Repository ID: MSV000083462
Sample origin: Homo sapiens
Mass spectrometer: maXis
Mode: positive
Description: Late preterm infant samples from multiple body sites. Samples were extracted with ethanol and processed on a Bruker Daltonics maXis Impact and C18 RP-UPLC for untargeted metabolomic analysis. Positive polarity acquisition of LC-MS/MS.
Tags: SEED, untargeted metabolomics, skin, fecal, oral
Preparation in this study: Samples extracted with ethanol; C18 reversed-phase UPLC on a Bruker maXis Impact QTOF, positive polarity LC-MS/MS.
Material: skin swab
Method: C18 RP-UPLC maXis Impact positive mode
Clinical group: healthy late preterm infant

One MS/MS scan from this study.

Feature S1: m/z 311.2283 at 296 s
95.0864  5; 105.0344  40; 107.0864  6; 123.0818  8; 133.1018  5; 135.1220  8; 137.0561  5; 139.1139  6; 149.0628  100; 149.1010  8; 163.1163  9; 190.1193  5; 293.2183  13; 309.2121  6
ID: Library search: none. No confident formula. Losses from the precursor: H2O to 293.2183. Fragments with one fitting formula: 107.0864 C8H11+.
